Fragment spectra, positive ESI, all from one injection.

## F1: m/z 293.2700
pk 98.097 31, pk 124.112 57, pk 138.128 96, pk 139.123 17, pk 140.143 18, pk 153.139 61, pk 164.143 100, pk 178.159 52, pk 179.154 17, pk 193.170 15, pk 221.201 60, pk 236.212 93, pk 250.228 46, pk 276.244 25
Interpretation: Precursor loses NH3 to 276.244. Ranked ion formulas (unconfirmed): C17H33N4+ (score 0.87, explains 92%). Top candidate: [M+H]+ of C17H32N4. Assuming C17H33N4+: fragment formulas: 276.244 C17H30N3+, 250.228 C15H28N3+, 236.212 C14H26N3+, 221.201 C14H25N2+, 193.170 C12H21N2+, 179.154 C11H19N2+, 178.159 C12H20N+, 164.143 C11H18N+, 153.139 C9H17N2+, 140.143 C9H18N+, 139.123 C8H15N2+, 138.128 C9H16N+, 124.112 C8H14N+, 98.097 C6H12N+. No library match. Retention time: 4937 s.

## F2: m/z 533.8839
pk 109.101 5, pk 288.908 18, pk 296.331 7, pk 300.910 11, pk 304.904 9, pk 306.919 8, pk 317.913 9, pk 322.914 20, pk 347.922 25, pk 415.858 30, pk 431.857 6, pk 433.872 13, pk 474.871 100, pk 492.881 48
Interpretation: Reads as inorganic or metal-containing ion. Retention time: 5056 s.

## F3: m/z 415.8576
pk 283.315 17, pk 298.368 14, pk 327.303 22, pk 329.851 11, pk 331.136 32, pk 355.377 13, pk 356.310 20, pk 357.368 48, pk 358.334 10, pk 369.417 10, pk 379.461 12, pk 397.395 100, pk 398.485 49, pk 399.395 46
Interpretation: Reads as inorganic or metal-containing ion. A better scan would help confirm this. Retention time: 5024 s.

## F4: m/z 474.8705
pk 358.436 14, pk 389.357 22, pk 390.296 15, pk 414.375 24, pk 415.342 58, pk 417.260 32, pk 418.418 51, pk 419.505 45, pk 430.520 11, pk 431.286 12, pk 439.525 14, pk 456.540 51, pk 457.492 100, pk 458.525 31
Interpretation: Reads as inorganic or metal-containing ion. A better scan would help confirm this. Retention time: 5062 s.

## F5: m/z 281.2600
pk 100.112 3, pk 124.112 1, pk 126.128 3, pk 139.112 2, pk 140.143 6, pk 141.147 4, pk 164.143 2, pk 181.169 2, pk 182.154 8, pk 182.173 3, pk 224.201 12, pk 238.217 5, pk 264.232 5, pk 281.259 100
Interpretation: Likely formula C17H32N2O ([M+H]+, ion C17H33N2O+). Retention time: 5124 s.
Peak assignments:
  281.259: precursor
  264.232: C17H30NO+ (loss of NH3)
  238.217: C15H28NO+ (loss of C2H5N)
  224.201: C14H26NO+ (loss of C3H7N)
  182.154: C11H20NO+ (loss of C6H13N)
  181.169: C11H21N2+
  164.143: C11H18N+
  140.143: C9H18N+
  139.112: C9H15O+
  126.128: C8H16N+
  124.112: C8H14N+
  100.112: C6H14N+

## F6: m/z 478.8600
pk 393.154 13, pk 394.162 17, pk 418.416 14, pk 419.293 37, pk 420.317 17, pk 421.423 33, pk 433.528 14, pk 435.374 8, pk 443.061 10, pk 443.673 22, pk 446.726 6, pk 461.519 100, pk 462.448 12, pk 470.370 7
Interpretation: Reads as inorganic or metal-containing ion. A better scan would help confirm this. Retention time: 5057 s.

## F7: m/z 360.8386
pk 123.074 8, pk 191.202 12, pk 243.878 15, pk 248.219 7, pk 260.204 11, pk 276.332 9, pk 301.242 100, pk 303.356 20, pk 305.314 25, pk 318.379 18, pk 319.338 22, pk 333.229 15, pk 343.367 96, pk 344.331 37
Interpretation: Reads as inorganic or metal-containing ion. A better scan would help confirm this. Retention time: 5059 s.

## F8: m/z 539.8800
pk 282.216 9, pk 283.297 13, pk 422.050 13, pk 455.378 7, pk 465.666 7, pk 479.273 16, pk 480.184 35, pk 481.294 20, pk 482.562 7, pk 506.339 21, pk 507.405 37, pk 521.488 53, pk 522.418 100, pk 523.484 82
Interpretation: Reads as inorganic or metal-containing ion. A better scan would help confirm this. Retention time: 4983 s.

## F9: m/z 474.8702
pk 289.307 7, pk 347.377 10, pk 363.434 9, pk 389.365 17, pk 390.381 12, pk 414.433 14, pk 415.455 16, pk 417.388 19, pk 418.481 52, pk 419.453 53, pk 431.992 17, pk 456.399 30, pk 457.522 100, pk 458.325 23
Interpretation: Reads as inorganic or metal-containing ion. A better scan would help confirm this. Retention time: 4982 s.

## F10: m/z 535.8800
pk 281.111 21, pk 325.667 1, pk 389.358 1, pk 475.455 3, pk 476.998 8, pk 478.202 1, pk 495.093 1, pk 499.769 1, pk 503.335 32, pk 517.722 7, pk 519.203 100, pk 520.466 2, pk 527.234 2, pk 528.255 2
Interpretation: Reads as siloxane background ion. A better scan would help confirm this. Retention time: 4979 s.

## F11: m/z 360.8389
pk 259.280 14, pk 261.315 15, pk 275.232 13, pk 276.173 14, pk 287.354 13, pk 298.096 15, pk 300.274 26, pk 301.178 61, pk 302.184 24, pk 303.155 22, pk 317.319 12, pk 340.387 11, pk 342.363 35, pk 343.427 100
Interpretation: Reads as inorganic or metal-containing ion. A better scan would help confirm this. Retention time: 4980 s.

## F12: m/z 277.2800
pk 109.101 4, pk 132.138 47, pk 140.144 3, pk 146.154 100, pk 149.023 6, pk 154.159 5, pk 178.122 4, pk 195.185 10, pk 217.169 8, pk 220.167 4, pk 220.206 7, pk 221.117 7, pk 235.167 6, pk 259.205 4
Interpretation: No confident formula. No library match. Retention time: 5151 s.

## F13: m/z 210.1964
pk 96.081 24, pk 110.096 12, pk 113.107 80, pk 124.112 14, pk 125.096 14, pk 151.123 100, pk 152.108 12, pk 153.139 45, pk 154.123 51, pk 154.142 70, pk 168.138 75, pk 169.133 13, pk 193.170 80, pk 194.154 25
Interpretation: Likely formula C12H23N3 ([M+H]+, ion C12H24N3+). A better scan would help confirm this. Retention time: 5260 s.
Peak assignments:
  193.170: C12H21N2+ (loss of NH3)
  153.139: C9H17N2+ (loss of C3H7N)
  151.123: C9H15N2+ (loss of C3H9N)
  124.112: C8H14N+ (loss of C4H10N2)
  113.107: C6H13N2+ (loss of C6H11N)
  110.096: C7H12N+
  96.081: C6H10N+

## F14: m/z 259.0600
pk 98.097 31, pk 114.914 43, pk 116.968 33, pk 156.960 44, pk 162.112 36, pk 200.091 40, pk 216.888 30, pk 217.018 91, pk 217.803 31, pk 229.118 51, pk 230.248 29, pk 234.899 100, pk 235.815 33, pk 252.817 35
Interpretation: By mass alone: 98.097 C6H12N+. No confident formula. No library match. Retention time: 4916 s.

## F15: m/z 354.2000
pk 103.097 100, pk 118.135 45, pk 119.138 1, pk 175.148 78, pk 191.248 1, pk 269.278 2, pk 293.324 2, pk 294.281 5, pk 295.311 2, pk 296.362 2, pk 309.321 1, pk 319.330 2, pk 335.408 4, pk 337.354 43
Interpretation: By mass alone: 118.135 C5H16N3+, 103.097 C3H11N4+. No confident formula. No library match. Retention time: 5134 s.

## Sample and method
Organism: Homo sapiens
Instrument: LTQ Orbitrap Velos
Time: 36 h
Material: primary human airway epithelial cells
Method: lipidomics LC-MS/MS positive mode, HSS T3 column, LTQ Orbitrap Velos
Treatment: icMERS-CoV infection
Project: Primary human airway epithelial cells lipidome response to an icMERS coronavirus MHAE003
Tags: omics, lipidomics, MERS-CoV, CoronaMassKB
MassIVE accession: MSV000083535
